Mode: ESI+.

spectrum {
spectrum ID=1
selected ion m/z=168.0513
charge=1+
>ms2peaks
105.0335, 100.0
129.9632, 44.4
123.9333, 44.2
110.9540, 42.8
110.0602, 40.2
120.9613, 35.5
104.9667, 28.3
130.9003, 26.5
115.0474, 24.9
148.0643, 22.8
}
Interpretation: No formula scored well. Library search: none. RT = 1068 s

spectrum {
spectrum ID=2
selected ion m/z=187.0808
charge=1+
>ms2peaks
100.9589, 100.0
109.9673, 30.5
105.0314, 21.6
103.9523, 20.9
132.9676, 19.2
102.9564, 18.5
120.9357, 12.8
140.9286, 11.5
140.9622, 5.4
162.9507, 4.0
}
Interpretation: Reads as inorganic or metal-containing ion. This scan alone may not settle the call. Confidence 0.78. RT = 1085 s

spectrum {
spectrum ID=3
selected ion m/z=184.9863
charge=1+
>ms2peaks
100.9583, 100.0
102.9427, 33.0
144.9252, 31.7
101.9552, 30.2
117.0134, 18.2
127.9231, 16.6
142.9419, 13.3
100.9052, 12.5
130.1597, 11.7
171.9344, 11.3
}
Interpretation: Reads as inorganic or metal-containing ion. Confidence 0.65. RT = 1079 s

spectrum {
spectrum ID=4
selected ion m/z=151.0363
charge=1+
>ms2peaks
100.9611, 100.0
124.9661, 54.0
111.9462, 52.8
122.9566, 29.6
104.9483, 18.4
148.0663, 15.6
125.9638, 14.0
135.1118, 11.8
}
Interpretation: Reads as inorganic or metal-containing ion. This scan alone may not settle the call. Confidence 0.78. RT = 1074 s

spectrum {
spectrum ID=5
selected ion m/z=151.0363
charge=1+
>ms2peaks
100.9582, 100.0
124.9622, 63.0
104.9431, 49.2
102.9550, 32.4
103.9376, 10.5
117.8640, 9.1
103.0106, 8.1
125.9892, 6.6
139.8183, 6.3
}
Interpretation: Reads as inorganic or metal-containing ion. Confidence 0.80. RT = 1060 s

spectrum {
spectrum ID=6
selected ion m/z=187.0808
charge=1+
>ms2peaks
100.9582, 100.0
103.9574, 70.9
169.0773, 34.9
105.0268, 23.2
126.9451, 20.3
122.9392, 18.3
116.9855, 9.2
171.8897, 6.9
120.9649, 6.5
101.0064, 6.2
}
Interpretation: Reads as inorganic or metal-containing ion. This scan alone may not settle the call. Confidence 0.78. RT = 1061 s

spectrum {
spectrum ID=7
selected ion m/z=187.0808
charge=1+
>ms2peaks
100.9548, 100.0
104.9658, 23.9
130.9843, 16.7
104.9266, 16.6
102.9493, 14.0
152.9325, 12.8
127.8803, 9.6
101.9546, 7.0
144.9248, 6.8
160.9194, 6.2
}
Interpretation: Reads as inorganic or metal-containing ion. This scan alone may not settle the call. Confidence 0.78. RT = 1075 s

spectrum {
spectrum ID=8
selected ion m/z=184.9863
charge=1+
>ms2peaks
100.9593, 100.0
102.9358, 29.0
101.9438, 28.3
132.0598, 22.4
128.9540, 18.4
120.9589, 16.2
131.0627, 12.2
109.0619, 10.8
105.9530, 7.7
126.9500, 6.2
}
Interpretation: Reads as inorganic or metal-containing ion. Confidence 0.65. RT = 1063 s

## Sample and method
MS platform: 6530 QTOF/MS
Run type: blank
Dataset: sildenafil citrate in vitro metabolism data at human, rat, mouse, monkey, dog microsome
Tags: sildenafil, liver microsome, metabolite, metabolism
